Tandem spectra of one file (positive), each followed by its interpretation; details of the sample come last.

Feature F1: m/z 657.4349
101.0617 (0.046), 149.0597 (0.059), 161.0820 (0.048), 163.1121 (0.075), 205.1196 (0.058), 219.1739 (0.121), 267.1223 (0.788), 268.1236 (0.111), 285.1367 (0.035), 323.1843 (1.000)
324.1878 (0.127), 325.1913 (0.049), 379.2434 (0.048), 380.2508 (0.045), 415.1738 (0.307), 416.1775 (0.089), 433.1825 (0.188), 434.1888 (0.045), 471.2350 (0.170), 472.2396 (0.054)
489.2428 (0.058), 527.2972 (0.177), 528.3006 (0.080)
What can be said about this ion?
Tentatively CC(C)(C)c1cc(CCC(=O)OCC(CO)(CO)COC(=O)CCc2cc(C(C)(C)C)c(O)c(C(C)(C)C)c2)cc(C(C)(C)C)c1O (C39H60O8, [M+H]+). Class: Benzene and substituted derivatives. (p = 0.64). RT 8.5 min.
Ranked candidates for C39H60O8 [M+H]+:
CC(C)(C)c1cc(CCC(=O)OCC(CO)(CO)COC(=O)CCc2cc(C(C)(C)C)c(O)c(C(C)(C)C)c2)cc(C(C)(C)C)c1O: 64%
CC(C)(C)c1cc(CCC(=O)OCC(C)(COC(=O)CCc2cc(C(C)(C)C)c(O)c(C(C)(C)C)c2)C(O)O)cc(C(C)(C)C)c1O: 7%
other: 29%

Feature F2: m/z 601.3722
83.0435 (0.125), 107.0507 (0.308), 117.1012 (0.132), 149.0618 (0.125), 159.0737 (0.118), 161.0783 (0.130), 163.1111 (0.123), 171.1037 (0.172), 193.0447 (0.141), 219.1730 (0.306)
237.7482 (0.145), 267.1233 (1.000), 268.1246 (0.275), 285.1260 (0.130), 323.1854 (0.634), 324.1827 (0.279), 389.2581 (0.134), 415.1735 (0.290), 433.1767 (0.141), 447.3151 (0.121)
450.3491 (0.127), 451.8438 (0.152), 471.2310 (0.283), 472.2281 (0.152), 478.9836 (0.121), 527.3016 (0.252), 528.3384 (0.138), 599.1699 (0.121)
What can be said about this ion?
Ion formula probably C35H53O8+. A better scan would help confirm this. RT 8.5 min.

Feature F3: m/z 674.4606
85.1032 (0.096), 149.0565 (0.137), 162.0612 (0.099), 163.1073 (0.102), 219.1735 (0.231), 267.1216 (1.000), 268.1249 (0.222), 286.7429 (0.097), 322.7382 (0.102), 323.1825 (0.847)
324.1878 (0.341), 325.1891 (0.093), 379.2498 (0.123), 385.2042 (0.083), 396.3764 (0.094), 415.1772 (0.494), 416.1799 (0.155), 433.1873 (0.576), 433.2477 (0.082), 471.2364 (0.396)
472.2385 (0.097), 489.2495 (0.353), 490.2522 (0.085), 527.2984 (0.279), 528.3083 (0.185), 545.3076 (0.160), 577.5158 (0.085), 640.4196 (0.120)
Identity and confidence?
Peaks explained: 323.1825 C18H27O5+, 267.1216 C14H19O5+. Likely CC(C)(C)c1cc(CCC(=O)OCC(CO)(CO)COC(=O)CCc2cc(C(C)(C)C)c(O)c(C(C)(C)C)c2)cc(C(C)(C)C)c1O (C39H60O8, [M+NH4]+). (p = 0.75). RT 8.5 min.
Ranked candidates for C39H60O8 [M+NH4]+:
CC(C)(C)c1cc(CCC(=O)OCC(CO)(CO)COC(=O)CCc2cc(C(C)(C)C)c(O)c(C(C)(C)C)c2)cc(C(C)(C)C)c1O: 75%
other: 25%

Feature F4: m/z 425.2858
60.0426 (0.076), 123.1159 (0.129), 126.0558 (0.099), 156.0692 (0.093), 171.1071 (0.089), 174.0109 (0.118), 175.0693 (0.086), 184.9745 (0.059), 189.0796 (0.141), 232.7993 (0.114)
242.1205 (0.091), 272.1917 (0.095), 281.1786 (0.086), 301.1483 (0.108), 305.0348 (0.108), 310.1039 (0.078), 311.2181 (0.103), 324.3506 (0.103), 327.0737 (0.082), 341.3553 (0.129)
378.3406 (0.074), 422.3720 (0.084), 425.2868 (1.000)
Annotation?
Ion formula probably C22H42NaO6+. A better scan would help confirm this. RT 8.6 min.

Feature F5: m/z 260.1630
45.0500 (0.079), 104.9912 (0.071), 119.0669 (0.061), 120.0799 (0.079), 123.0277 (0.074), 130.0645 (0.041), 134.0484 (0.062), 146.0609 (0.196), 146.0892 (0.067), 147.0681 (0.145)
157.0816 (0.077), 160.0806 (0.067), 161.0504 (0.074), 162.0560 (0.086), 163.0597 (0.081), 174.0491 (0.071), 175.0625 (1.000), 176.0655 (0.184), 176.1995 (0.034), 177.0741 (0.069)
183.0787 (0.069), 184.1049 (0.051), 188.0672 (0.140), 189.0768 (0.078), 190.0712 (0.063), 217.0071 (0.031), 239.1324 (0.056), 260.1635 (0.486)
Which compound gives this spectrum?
Peaks explained: 146.0609 C9H8NO+, 120.0799 C8H10N+. Tentatively 2-heptyl-3-hydroxy-4(1H)-Quinolone, CCCCCCCc1nc2ccccc2c(O)c1O or a related isomer (C16H21NO2, [M+H]+). Class: Quinolines and derivatives. (p = 0.58). RT 8.8 min.
Ranked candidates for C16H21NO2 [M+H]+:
2-heptyl-3-hydroxy-4(1H)-Quinolone, CCCCCCCc1nc2ccccc2c(O)c1O: 43%
other: 57%

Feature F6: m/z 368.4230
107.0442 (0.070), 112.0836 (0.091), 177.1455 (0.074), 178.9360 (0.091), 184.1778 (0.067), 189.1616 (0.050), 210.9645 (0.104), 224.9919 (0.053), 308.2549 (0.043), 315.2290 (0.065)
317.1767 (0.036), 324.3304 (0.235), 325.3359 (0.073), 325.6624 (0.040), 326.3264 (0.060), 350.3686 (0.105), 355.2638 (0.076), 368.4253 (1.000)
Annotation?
Ion formula probably C25H54N+. A better scan would help confirm this. RT 8.8 min.

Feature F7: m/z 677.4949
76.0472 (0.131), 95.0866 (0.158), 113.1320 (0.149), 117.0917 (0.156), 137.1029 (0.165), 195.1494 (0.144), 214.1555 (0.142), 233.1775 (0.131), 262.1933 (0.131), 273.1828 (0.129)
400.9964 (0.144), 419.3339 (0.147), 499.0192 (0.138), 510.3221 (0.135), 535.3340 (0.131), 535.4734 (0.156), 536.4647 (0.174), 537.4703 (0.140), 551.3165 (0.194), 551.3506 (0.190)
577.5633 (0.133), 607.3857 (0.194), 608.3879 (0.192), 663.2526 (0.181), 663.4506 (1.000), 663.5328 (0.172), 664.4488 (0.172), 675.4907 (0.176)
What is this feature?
Fragments with one fitting formula: 117.0917 C6H13O2+, 113.1320 C8H17+. No formula scored well. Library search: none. RT 9.3 min.

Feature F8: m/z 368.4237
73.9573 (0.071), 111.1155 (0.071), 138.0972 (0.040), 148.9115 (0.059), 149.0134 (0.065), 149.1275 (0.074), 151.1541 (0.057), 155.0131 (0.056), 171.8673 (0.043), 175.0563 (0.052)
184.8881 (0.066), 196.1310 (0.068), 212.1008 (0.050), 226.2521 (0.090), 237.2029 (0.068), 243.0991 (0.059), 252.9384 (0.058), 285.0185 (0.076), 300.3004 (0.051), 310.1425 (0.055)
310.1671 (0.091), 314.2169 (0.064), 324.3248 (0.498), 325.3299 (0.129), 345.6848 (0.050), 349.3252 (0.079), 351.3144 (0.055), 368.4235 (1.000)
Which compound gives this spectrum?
Ion formula probably C25H54N+. A better scan would help confirm this. RT 9.3 min.

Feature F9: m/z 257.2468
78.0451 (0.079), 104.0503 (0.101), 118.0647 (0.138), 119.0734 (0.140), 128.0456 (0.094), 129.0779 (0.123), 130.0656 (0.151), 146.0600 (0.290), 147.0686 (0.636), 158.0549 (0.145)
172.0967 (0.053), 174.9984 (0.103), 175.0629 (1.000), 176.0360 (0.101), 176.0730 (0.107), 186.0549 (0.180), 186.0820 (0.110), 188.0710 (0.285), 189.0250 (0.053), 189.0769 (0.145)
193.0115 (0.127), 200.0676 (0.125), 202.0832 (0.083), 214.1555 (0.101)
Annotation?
Ion formula probably C16H33O2+. A better scan would help confirm this. Some main peaks are unassigned, so the spectrum may be mixed. RT 9.4 min.

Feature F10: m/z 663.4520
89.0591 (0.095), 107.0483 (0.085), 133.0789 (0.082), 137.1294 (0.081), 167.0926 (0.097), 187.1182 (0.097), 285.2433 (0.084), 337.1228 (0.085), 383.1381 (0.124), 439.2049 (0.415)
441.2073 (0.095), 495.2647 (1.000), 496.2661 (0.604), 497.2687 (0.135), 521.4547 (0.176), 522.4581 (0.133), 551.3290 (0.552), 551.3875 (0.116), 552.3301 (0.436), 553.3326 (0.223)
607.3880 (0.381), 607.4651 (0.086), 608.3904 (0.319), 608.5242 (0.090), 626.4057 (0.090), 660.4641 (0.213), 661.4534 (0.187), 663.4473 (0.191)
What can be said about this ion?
Neutral losses: C4H8 to 607.3880. Tentatively Tris(2,4-di-tert-butylphenyl)phosphate, CC(C)(C)c1ccc(OP(=O)(Oc2ccc(C(C)(C)C)cc2C(C)(C)C)Oc2ccc(C(C)(C)C)cc2C(C)(C)C)c(C(C)(C)C)c1 (C42H63O4P, [M+H]+). Class: Organic phosphoric acids and derivatives. (p = 0.55). RT 9.5 min.
Ranked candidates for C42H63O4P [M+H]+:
Tris(2,4-di-tert-butylphenyl)phosphate, CC(C)(C)c1ccc(OP(=O)(Oc2ccc(C(C)(C)C)cc2C(C)(C)C)Oc2ccc(C(C)(C)C)cc2C(C)(C)C)c(C(C)(C)C)c1: 55%
other: 45%

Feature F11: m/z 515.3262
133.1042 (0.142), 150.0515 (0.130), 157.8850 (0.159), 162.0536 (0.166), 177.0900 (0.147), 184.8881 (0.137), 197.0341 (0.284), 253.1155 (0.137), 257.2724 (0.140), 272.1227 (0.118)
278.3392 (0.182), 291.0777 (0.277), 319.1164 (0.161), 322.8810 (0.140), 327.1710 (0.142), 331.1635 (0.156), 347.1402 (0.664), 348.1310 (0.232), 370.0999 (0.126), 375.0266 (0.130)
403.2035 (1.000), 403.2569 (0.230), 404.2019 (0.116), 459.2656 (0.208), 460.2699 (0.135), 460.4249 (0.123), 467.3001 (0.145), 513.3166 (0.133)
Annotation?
Ion formula probably C31H48O4P+. A better scan would help confirm this. RT 9.6 min.

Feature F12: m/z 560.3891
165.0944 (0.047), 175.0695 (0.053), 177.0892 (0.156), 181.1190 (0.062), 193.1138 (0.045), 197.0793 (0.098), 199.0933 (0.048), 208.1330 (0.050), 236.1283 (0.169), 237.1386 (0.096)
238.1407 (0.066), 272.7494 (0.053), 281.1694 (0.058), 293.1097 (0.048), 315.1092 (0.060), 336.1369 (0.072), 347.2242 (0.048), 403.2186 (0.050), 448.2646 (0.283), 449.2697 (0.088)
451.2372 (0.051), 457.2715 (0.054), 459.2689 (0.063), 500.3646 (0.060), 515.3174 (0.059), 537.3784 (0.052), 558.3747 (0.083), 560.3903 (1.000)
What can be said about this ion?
Neutral losses: C2H4O2 to 500.3646. Ion formula probably C31H55NNaO6+. A better scan would help confirm this. RT 9.6 min.

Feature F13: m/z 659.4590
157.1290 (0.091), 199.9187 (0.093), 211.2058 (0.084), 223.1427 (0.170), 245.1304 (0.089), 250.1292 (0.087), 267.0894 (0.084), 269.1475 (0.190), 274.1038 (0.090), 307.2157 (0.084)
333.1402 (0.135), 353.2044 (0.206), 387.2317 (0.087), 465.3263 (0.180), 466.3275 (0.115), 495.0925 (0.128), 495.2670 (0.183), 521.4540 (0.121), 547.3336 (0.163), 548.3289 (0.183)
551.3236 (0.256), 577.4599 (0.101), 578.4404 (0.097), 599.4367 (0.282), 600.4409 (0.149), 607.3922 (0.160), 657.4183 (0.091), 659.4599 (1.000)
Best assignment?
Neutral losses: C2H4O2 to 599.4367. Ion C36H64N2NaO7+, likely [M+Na]+ of C36H64N2O7; structure open. A better scan would help confirm this. (p = 0.83). RT 9.8 min.

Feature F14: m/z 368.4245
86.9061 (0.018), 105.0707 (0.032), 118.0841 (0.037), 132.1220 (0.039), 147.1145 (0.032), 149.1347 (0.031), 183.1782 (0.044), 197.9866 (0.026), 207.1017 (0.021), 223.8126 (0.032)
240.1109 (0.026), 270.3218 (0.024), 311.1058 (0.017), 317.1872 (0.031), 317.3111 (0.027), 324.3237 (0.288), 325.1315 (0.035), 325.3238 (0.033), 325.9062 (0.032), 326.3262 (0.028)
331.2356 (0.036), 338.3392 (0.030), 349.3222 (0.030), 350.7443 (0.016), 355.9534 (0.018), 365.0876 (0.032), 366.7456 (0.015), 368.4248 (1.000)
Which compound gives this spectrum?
Ion formula probably C25H54N+. A better scan would help confirm this. RT 9.8 min.

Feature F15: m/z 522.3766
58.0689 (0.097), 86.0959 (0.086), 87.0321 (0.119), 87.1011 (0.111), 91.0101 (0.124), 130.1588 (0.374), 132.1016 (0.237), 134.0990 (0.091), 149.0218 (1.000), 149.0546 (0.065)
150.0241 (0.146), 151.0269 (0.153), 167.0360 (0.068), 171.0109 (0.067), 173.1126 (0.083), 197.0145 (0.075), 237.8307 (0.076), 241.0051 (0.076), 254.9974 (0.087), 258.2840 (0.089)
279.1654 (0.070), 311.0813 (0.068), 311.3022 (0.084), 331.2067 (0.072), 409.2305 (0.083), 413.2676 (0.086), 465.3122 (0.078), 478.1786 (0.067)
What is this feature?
Ion formula probably C30H52NO6+. A better scan would help confirm this. (p = 0.73). RT 9.9 min.

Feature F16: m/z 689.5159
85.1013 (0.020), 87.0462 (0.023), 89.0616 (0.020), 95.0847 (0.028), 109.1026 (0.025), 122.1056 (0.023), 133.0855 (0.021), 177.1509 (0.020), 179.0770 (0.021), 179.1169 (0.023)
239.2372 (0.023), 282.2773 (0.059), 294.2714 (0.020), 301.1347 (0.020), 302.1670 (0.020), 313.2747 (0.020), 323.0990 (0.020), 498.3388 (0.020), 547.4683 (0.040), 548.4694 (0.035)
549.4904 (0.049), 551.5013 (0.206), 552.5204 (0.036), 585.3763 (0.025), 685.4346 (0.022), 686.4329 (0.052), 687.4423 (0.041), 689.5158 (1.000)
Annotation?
Ion formula probably C38H74O8P+. A better scan would help confirm this. (p = 0.80). RT 10.0 min.

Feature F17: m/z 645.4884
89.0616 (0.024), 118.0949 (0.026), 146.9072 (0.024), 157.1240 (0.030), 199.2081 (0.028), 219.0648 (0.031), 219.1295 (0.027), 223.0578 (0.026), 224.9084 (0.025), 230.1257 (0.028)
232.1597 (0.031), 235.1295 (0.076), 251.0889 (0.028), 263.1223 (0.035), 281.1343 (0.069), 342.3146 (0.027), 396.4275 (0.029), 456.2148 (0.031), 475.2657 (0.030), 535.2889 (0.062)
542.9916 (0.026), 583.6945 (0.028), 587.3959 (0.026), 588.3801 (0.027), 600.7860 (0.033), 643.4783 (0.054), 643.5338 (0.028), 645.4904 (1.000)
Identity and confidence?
Ion formula probably C34H70NaO9+. Another ion of the same compound would help confirm this. RT 10.0 min.

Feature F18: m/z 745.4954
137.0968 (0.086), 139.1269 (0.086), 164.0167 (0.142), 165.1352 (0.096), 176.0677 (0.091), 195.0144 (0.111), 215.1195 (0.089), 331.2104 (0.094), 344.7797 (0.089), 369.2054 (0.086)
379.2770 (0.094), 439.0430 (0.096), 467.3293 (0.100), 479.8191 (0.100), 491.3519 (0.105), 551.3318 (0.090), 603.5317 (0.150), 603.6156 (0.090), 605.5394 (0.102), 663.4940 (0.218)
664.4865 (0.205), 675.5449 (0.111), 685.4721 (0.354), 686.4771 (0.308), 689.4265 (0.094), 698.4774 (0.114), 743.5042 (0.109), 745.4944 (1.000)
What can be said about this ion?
Neutral losses: C4H8 to 689.4265, C2H4O2 to 685.4721. Fragments with one fitting formula: 137.0968 C9H13O+. No formula scored well. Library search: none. RT 10.1 min.

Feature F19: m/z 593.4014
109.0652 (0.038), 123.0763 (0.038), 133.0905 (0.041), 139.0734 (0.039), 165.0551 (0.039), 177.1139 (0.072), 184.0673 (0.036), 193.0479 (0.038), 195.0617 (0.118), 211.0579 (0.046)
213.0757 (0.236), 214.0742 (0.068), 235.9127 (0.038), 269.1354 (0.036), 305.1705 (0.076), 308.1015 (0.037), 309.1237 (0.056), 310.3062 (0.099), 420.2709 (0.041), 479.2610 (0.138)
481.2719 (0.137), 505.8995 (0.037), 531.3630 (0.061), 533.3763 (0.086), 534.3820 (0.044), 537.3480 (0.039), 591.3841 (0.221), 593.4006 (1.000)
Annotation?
Neutral losses: C2H4O2 to 533.3763. Ion C32H58NaO8+, likely [M+Na]+ of C32H58O8; structure open. A better scan would help confirm this. (p = 0.70). RT 10.2 min.
Ranked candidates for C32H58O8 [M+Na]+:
tris(2-ethylhexyl) 2-acetyloxypropane-1,2,3-tricarboxylate, CCCCC(CC)COC(=O)CC(CC(=O)OCC(CC)CCCC)(OC(C)=O)C(=O)OCC(CC)CCCC: 24%
other: 76%

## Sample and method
Organism: Staphylococcus aureus
Instrument: maXis
Preparation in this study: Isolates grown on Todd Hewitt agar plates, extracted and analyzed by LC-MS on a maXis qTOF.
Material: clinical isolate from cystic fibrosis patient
Medium: Todd Hewitt agar
Data set: CF Strains Todd Hewitt Agar
MassIVE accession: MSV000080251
